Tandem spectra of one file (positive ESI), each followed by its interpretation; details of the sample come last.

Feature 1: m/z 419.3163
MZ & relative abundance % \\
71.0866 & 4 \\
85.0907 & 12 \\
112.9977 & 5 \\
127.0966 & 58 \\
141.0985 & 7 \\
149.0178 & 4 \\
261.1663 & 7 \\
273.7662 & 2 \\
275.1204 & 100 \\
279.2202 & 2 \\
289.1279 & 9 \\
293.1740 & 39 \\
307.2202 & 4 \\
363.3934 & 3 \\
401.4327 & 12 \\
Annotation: The ion is C26H43O4+. This scan alone may not settle the call. Some main peaks are unassigned, so the spectrum may be mixed. tR 38.1 min.

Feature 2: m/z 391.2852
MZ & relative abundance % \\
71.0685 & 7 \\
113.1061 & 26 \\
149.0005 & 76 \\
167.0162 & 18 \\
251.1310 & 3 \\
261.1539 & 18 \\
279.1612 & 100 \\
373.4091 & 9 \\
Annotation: Ion formula probably C24H39O4+. This scan alone may not settle the call. Some main peaks are unassigned, so the spectrum may be mixed. tR 38.1 min.

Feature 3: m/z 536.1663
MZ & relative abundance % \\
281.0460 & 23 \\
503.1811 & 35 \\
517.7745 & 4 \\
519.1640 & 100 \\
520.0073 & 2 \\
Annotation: Likely siloxane background ion. This scan alone may not settle the call. Confidence 0.93. tR 38.1 min.

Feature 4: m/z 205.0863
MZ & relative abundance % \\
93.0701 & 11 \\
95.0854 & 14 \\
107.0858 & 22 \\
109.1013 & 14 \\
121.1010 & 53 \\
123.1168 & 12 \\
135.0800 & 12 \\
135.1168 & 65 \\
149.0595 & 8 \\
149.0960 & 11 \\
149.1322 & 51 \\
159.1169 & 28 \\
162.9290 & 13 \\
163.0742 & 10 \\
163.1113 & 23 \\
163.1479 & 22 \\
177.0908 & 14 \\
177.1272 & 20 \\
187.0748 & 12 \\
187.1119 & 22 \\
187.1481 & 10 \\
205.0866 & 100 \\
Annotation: The ion is C12H13O3+. tR 38.1 min.

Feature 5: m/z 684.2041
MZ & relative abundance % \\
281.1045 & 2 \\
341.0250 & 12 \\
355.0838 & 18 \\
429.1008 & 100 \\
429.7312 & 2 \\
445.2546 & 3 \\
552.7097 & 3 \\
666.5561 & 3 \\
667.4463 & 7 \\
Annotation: Likely siloxane background ion. This scan alone may not settle the call. Confidence 0.93. tR 38.3 min.

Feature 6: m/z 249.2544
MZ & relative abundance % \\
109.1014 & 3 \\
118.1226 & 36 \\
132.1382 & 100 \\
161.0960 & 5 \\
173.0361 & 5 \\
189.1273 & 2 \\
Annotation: Small ions: 132.1382 C7H18NO+, 118.1226 C6H16NO+. tR 38.6 min.

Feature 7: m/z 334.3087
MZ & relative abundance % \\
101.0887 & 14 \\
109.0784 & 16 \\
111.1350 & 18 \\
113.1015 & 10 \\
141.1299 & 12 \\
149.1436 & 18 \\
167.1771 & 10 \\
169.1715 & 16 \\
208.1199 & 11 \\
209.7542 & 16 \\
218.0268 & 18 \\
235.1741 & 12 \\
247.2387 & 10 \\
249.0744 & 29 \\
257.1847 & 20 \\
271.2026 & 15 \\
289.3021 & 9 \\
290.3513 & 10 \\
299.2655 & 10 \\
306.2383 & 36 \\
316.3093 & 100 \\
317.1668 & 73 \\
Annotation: Ion formula probably C22H40NO+. This scan alone may not settle the call. tR 38.7 min.

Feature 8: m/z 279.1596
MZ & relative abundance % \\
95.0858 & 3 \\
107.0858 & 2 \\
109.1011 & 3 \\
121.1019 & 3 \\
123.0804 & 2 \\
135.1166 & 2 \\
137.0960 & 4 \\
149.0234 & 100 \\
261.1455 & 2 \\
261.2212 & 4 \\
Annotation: Likely formula C16H22O4 ([M+H]+, ion C16H23O4+). Likely class: Benzene and substituted derivatives. Confidence 0.95. tR 38.8 min.
Assigned peaks: 149.0234: C8H5O3+
Possible structures for C16H22O4 [M+H]+ (probability): 0.30 Dibutyl phthalate, CCCCOC(=O)c1ccccc1C(=O)OCCCC; 0.07 Diisobutyl phthalate, CC(C)COC(=O)c1ccccc1C(=O)OCC(C)C; 0.05 MEHP, CCCCC(CC)COC(=O)c1ccccc1C(=O)O; 0.58 none of these

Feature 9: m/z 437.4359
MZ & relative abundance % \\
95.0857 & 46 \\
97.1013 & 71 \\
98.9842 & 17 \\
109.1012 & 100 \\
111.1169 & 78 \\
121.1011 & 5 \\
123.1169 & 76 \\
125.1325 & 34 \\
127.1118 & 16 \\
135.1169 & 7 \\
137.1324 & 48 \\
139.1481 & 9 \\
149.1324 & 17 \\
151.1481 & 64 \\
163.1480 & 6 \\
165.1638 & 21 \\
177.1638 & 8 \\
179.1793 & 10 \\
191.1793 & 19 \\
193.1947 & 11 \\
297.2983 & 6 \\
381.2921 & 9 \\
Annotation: Likely formula C29H56O2 ([M+H]+, ion C29H57O2+). Confidence 0.86. tR 38.8 min.
Assigned peaks: 193.1947: C14H25+; 191.1793: C14H23+; 179.1793: C13H23+; 177.1638: C13H21+; 165.1638: C12H21+; 163.1480: C12H19+; 151.1481: C11H19+; 149.1324: C11H17+; 139.1481: C10H19+; 137.1324: C10H17+; 135.1169: C10H15+; 127.1118: C8H15O+; 125.1325: C9H17+; 123.1169: C9H15+; 121.1011: C9H13+; 111.1169: C8H15+; 109.1012: C8H13+; 97.1013: C7H13+; 95.0857: C7H11+

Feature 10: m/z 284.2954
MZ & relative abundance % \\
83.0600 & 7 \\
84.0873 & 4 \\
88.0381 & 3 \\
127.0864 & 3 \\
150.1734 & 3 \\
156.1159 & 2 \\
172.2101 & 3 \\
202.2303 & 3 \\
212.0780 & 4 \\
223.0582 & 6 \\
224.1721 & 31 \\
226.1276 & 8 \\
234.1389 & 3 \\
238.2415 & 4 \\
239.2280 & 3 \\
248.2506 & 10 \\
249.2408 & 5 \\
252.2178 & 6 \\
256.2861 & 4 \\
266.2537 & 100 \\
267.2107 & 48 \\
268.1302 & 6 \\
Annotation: Ion formula probably C18H38NO+. tR 39.0 min.

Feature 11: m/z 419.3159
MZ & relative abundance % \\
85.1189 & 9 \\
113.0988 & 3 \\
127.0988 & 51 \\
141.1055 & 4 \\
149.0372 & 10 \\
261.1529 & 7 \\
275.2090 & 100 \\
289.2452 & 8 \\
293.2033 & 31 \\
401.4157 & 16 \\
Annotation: Ion formula probably C26H43O4+. This scan alone may not settle the call. Some main peaks are unassigned, so the spectrum may be mixed. tR 39.2 min.

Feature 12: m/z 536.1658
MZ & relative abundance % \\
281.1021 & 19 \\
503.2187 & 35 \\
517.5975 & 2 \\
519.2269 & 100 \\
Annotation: Likely siloxane background ion. This scan alone may not settle the call. Confidence 0.93. tR 39.3 min.

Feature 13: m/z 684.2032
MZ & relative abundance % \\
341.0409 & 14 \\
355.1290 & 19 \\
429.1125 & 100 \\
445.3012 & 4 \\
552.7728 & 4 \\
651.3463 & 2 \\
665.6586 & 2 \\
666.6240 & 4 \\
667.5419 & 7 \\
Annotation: Likely siloxane background ion. This scan alone may not settle the call. Confidence 0.93. tR 39.3 min.

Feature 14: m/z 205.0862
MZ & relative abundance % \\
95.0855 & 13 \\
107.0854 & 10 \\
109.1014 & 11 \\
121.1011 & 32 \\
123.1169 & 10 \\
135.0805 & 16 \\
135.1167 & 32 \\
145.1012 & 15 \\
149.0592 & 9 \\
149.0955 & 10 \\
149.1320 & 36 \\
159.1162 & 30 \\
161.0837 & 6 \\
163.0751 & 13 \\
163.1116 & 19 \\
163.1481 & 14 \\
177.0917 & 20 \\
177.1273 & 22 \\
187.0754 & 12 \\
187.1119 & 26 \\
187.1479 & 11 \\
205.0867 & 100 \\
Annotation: The ion is C12H13O3+. This scan alone may not settle the call. tR 39.3 min.

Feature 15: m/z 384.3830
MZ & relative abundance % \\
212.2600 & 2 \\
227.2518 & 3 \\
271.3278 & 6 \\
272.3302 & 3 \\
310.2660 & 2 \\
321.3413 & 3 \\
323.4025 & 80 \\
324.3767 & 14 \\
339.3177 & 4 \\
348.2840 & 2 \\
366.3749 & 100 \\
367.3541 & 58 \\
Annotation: Likely formula C24H49NO2 ([M+H]+, ion C24H50NO2+). Confidence 0.77. tR 39.4 min.
Assigned peaks: 367.3541: C24H47O2+ (loss of NH3); 366.3749: C24H48NO+ (loss of H2O)
Possible structures for C24H49NO2 [M+H]+ (probability): 0.39 NAE 22:0, CCCCCCCCCCCCCCCCCCCCCC(=O)NCCO; 0.04 8-(hexadecylamino)octanoic acid, CCCCCCCCCCCCCCCCNCCCCCCCC(=O)O; 0.57 none of these

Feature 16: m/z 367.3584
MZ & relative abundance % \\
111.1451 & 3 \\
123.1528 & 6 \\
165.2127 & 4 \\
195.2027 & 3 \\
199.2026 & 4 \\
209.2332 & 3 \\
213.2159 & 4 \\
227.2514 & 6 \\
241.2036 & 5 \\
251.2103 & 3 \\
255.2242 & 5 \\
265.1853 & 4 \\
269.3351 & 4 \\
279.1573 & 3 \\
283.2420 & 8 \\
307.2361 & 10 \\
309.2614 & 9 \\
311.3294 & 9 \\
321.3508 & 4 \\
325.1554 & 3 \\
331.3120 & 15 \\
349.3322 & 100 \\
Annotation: The ion is C24H47O2+. This scan alone may not settle the call. Some main peaks are unassigned, so the spectrum may be mixed. tR 39.5 min.

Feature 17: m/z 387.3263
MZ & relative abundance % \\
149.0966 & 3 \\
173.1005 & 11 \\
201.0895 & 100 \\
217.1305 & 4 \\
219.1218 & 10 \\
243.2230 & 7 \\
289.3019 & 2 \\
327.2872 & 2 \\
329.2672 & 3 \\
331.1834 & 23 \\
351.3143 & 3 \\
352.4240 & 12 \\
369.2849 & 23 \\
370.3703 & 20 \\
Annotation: Ion formula probably C24H44NaO2+. This ion alone may not settle the call. tR 39.7 min.

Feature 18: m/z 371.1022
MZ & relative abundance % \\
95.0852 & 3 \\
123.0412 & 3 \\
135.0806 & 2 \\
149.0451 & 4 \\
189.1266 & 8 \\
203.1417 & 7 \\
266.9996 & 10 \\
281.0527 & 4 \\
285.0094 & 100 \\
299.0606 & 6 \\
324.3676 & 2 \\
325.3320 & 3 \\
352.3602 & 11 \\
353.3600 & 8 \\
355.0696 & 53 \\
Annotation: Likely siloxane background ion. Confidence 0.95. tR 39.8 min.

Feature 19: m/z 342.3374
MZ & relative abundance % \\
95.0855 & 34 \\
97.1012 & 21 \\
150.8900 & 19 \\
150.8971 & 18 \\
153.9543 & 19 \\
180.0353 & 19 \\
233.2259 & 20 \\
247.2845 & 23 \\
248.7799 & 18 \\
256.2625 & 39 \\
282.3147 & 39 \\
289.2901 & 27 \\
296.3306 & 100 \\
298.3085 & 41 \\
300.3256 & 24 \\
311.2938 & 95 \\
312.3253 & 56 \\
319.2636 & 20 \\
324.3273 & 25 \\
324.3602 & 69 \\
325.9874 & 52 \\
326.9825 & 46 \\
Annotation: Likely formula C21H43NO2 ([M+H]+, ion C21H44NO2+). Confidence 0.88. tR 39.8 min.
Assigned peaks: 324.3273: C21H42NO+ (loss of H2O); 312.3253: C20H42NO+ (loss of CH2O); 311.2938: C20H39O2+ (loss of CH5N); 300.3256: C19H42NO+ (loss of C2H2O); 298.3085: C19H40NO+ (loss of C2H4O); 296.3306: C20H42N+ (loss of CH2O2); 289.2901: C21H37+ (loss of 2 H2O + NH3); 282.3147: C19H40N+ (loss of C2H4O2); 256.2625: C16H34NO+ (loss of C5H10O); 97.1012: C7H13+; 95.0855: C7H11+
Possible structures for C21H43NO2 [M+H]+ (probability): 0.14 CCCCCCCCCCCCCCCNC(CC(C)C)C(=O)O; 0.09 CCCCCCCCCCCCCCCNC(C(=O)O)C(C)CC; 0.77 none of these

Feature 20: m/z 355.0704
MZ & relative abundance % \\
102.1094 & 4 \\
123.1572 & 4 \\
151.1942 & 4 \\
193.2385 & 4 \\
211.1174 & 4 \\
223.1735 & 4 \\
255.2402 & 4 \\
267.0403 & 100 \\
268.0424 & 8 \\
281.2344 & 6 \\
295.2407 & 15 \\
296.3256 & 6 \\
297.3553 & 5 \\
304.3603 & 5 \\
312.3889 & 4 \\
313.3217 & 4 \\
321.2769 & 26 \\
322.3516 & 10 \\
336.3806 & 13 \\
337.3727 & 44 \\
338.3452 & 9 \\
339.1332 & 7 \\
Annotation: Likely siloxane background ion. This scan alone may not settle the call. Confidence 0.93. tR 39.9 min.

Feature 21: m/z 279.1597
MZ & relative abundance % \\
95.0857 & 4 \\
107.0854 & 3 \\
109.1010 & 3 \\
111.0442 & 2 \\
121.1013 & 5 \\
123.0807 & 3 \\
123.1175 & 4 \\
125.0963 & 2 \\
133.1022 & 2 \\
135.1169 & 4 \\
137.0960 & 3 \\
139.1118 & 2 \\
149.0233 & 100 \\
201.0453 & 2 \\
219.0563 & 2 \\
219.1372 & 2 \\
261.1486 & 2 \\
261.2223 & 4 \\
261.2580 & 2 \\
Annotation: Likely formula C16H22O4 ([M+H]+, ion C16H23O4+). Likely class: Benzene and substituted derivatives. Confidence 0.94. tR 40.0 min.
Assigned peaks: 149.0233: C8H5O3+; 121.1013: C9H13+
Possible structures for C16H22O4 [M+H]+ (probability): 0.30 Dibutyl phthalate, CCCCOC(=O)c1ccccc1C(=O)OCCCC; 0.07 Diisobutyl phthalate, CC(C)COC(=O)c1ccccc1C(=O)OCC(C)C; 0.05 MEHP, CCCCC(CC)COC(=O)c1ccccc1C(=O)O; 0.58 none of these

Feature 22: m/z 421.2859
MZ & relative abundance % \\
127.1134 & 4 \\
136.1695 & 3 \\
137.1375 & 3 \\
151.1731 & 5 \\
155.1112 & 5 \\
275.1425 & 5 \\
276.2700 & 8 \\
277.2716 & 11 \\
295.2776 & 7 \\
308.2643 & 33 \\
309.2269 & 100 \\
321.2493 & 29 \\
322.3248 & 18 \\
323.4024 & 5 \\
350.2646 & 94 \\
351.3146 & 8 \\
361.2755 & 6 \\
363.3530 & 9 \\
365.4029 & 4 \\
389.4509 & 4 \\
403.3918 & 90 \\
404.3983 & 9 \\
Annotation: Ion formula probably C27H37N2O2+. This scan alone may not settle the call. tR 40.1 min.

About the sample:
Organism or sample type: Homo sapiens
Instrument: LTQ Orbitrap Velos
Sample metadata: treatment: icMERS-CoV infection; method: lipidomics LC-MS/MS, HSST3 column, positive mode; material: primary lung fibroblasts; time: 48 h
Dataset: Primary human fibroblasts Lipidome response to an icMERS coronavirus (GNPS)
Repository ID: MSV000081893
